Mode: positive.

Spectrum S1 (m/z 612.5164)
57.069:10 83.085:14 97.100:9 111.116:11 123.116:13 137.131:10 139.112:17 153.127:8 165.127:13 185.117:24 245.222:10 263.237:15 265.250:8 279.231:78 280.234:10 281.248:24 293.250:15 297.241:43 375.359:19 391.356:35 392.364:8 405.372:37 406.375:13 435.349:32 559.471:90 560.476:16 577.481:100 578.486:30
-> Likely formula C36H66O6 ([M+NH4]+, ion C36H70NO6+). Confidence 0.89. tR 1.5 min.
Fragment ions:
57.069 = C4H9+
83.085 = C6H11+
97.100 = C7H13+
111.116 = C8H15+
123.116 = C9H15+
137.131 = C10H17+
139.112 = C9H15O+
153.127 = C10H17O+
165.127 = C11H17O+
185.117 = C10H17O3+
263.237 = C18H31O+
265.250 = C18H33O+
279.231 = C18H31O2+
281.248 = C18H33O2+
297.241 = C18H33O3+
375.359 = C26H47O+
391.356 = C26H47O2+
405.372 = C27H49O2+
559.471 = C36H63O4+ (2 H2O + NH3 lost)
577.481 = C36H65O5+ (H2O + NH3 lost)

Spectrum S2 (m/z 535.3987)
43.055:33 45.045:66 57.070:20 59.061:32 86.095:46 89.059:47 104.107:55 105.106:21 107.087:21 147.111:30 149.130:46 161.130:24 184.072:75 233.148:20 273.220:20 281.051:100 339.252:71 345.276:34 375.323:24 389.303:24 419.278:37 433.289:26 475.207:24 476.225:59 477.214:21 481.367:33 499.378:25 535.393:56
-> Neutral losses: 2 H2O to 499.378, 3 H2O to 481.367. By mass alone: 104.107 C5H14NO+, 89.059 C4H9O2+, 59.061 C2H7N2+, 57.070 C4H9+, 43.055 C3H7+. Commonly read as 104.107 (choline), 89.059 (polyethylene glycol unit), though other structures fit. tR 1.5 min.

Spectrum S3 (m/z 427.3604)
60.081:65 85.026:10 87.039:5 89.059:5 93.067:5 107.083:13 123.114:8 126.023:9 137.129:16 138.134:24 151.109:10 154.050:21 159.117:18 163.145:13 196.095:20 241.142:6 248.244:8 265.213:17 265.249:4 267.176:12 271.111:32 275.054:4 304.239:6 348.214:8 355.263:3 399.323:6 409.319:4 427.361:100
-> By mass alone: 159.117 C12H15+, 89.059 C4H9O2+, 60.081 C3H10N+. tR 1.6 min.

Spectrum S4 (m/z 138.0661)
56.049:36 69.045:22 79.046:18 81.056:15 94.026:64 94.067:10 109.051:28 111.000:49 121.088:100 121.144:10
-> Tentative composition C6H8N3O+. tR 1.6 min.

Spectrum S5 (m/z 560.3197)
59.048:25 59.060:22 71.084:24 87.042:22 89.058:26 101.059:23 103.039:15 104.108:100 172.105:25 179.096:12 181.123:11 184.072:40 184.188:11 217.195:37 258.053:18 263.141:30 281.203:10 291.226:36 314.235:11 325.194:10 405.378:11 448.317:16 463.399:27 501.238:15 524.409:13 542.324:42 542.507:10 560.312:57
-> By mass alone: 103.039 C4H7O3+, 59.060 C2H7N2+, 59.048 C3H7O+. tR 1.6 min.

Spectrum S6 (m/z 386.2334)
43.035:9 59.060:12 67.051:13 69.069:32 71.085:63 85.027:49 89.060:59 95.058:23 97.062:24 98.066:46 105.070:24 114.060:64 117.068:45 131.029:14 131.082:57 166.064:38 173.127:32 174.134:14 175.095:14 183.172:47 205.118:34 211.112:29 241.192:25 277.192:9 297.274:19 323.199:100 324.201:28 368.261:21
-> Tentative composition C23H32NO4+. tR 1.6 min.

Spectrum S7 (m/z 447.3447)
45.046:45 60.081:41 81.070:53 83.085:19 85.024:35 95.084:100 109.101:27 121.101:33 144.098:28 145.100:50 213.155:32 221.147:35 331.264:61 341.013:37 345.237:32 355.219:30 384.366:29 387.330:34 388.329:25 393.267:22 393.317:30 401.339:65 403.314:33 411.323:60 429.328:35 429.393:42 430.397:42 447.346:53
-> Neutral losses: 2 H2O to 411.323, CH2O2 to 401.339. By mass alone: 121.101 C9H13+, 109.101 C8H13+, 83.085 C6H11+, 81.070 C6H9+, 60.081 C3H10N+. tR 1.5 min.

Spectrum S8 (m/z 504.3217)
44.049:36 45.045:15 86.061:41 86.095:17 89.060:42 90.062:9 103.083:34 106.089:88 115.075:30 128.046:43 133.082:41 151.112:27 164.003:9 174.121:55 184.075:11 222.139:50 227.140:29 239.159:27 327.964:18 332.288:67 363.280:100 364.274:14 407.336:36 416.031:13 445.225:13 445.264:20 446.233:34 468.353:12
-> By mass alone: 89.060 C4H9O2+, 44.049 C2H6N+. Commonly read as 89.060 (polyethylene glycol unit), though other structures fit. tR 1.6 min.

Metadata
Organism: Homo sapiens
Instrument: 6545 Q-TOF LC/MS
Sample metadata: dose: 10 uL injection
Title: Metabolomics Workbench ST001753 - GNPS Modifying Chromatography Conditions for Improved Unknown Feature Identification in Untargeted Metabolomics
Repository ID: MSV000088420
